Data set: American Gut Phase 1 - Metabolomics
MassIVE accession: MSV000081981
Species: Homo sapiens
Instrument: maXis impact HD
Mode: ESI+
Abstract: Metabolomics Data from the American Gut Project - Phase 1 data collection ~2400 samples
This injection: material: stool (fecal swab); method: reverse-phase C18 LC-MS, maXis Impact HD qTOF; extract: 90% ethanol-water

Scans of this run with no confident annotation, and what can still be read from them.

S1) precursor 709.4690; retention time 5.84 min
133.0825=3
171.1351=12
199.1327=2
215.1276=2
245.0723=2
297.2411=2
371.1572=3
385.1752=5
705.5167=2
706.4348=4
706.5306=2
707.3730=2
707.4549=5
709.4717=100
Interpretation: Tentative composition C34H70NaO13+. This ion alone may not settle the call.

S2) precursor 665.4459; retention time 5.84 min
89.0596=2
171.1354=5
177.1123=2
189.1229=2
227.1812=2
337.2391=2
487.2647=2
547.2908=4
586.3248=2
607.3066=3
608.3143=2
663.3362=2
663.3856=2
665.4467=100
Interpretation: Tentative composition C32H66NaO12+. This ion alone may not settle the call.

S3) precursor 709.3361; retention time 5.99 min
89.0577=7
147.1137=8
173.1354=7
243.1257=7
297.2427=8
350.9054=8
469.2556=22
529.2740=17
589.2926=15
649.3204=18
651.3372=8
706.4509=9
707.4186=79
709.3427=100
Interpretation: Tentative composition C34H54NaO14+. This scan alone may not settle the call.

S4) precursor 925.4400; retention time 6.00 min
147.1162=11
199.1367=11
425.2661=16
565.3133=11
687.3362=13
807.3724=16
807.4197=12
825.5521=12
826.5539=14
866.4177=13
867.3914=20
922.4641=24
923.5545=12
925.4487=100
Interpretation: Low-mass fragments fit 147.1162 C11H15+.

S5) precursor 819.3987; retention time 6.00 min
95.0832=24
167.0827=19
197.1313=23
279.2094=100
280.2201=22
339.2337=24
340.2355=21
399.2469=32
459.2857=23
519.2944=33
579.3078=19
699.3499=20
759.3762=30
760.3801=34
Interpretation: Tentative composition C39H63O18+. This scan alone may not settle the call.

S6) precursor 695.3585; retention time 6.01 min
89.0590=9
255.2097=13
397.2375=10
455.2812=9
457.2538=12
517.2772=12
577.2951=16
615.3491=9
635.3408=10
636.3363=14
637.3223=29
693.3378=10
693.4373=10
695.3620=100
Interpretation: Tentative composition C36H55O13+. This scan alone may not settle the call.

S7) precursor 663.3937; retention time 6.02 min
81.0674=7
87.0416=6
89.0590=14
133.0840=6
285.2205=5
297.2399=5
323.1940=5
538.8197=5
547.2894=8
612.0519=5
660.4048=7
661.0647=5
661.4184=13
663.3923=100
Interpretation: Tentative composition C33H59O13+. This scan alone may not settle the call.

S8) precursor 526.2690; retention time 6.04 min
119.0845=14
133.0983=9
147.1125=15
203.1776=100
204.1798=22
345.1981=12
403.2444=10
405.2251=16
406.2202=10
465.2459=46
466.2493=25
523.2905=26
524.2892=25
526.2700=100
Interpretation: Mass differences fit C2H4O2 to 466.2493. Low-mass fragments fit 147.1125 C6H15N2O2+, 119.0845 C9H11+.

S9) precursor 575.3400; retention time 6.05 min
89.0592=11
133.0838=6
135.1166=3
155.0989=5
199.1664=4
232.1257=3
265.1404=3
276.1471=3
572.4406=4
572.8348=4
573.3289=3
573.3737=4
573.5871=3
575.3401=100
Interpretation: Low-mass fragments fit 135.1166 C10H15+, 89.0592 C4H9O2+.

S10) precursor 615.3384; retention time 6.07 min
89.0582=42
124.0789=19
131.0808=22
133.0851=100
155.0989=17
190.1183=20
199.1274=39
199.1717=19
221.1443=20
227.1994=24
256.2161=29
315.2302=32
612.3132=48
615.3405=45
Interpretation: Low-mass fragments fit 131.0808 C5H11N2O2+.

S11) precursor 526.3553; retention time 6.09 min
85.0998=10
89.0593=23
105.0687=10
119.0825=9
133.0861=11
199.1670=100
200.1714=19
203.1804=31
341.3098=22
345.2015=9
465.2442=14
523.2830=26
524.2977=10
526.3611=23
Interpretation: Low-mass fragments fit 89.0593 C4H9O2+.

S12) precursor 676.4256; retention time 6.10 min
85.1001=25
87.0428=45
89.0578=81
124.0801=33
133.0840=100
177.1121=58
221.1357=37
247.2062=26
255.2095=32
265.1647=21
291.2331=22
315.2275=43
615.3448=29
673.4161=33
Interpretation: Tentative composition C34H62NO12+. This scan alone may not settle the call. Some main peaks are unassigned, so the spectrum may be mixed.

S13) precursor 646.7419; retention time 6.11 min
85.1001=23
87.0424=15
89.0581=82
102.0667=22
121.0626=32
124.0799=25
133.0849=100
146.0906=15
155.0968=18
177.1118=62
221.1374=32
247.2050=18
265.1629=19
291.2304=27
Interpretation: Low-mass fragments fit 85.1001 C6H13+.

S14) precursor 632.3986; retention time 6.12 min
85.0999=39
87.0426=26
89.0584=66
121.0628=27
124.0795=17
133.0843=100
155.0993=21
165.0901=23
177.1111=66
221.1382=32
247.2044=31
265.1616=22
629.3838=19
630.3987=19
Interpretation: Tentative composition C32H58NO11+. This scan alone may not settle the call. Some main peaks are unassigned, so the spectrum may be mixed.

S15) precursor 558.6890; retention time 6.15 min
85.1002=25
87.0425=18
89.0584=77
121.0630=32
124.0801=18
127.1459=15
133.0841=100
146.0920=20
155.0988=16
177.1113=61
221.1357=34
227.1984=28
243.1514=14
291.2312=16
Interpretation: Low-mass fragments fit 85.1002 C6H13+.
